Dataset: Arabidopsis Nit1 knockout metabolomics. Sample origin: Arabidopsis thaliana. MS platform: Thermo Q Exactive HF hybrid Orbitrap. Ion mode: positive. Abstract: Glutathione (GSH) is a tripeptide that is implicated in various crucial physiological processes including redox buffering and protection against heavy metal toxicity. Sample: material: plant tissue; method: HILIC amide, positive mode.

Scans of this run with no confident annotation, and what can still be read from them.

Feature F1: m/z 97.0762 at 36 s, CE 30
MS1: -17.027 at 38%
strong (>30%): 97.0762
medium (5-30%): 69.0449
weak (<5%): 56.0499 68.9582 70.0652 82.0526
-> Ion C5H9N2+, likely [M+H]+ of C5H8N2; structure open.
Fragment ions: 56.0499 C3H6N+ loss of C2H3N; 69.0449 C3H5N2+ loss of C2H4; 70.0652 C4H8N+ loss of HCN; 97.0762 C5H9N2+ precursor

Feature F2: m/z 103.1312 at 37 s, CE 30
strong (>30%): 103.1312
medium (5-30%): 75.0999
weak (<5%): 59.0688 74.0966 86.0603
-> Ion formula C6H16N+; adduct and structure open. The selected precursor is its M+1 isotope peak.

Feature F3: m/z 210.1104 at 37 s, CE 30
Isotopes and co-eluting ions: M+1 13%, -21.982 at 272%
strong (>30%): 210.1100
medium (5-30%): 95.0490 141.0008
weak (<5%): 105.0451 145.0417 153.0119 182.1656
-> Tentative composition C9H17NNaO3+. This ion alone may not settle the call.

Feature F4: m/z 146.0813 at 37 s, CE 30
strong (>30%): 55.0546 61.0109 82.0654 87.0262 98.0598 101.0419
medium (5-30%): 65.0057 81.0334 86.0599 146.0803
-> [M+H]+ of C6H11NO3; a weak lead is N-Isobutyrylglycine, CC(C)C(=O)NCC(=O)O or something close to it. The spectrum may be mixed.
Possible structures for C6H11NO3 [M+H]+ (probability): N-Isobutyrylglycine, CC(C)C(=O)NCC(=O)O, p=0.21; O=C(O)C1CCC(O)CN1, p=0.04; something else, p=0.75
Fragment ions: 55.0546 C4H7+ loss of C2H5NO3; 81.0334 C5H5O+ loss of CH7NO2; 82.0654 C5H8N+ loss of CH2O2 + H2O; 86.0599 C4H8NO+ loss of C2H4O2; 98.0598 C5H8NO+ loss of CH4O2; 146.0803 C6H12NO3+ precursor

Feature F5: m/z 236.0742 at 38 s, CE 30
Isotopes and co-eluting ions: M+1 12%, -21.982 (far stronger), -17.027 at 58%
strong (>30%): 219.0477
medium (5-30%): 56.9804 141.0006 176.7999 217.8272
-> Tentative composition C12H14NO2S+.
Fragment ions: 56.9804 C2HS+; 141.0006 C6H5O2S+ loss of C6H9N; 219.0477 C12H11O2S+ loss of NH3

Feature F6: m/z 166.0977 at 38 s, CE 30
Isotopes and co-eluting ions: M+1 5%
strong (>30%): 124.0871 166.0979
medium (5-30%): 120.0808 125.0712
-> Ion C8H12N3O+, likely [M+H]+ of C8H11N3O; structure open.
Fragment ions: 124.0871 C6H10N3+ loss of C2H2O; 125.0712 C6H9N2O+ loss of C2H3N; 166.0979 C8H12N3O+ precursor

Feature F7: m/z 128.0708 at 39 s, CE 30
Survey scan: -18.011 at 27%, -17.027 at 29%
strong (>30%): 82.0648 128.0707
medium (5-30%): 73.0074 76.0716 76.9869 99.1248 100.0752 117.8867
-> Ion formula C6H10NO2+; adduct and structure open.

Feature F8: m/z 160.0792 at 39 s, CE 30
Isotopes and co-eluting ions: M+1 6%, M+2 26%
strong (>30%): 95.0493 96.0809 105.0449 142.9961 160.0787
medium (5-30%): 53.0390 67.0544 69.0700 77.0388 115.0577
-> [M+H]+ of C7H13NOS; a weak lead is 6-methylsulfinylhexanenitrile, C[S+]([O-])CCCCCC#N or something close to it.
Possible structures for C7H13NOS [M+H]+ (probability): 6-methylsulfinylhexanenitrile, C[S+]([O-])CCCCCC#N, p=0.37; 6-(methylthio)hexanenitrile oxide, CSCCCCCC#[N+][O-], p=0.07; something else, p=0.56
Fragment ions: 53.0390 C4H5+; 67.0544 C5H7+ loss of C2H7NOS; 69.0700 C5H9+ loss of C2H5NOS; 77.0388 C6H5+ loss of CH9NOS; 95.0493 C6H7O+ loss of CH7NS; 96.0809 C6H10N+ loss of CH4OS; 115.0577 C6H11S+ loss of CH3NO; 160.0787 C7H14NOS+ precursor
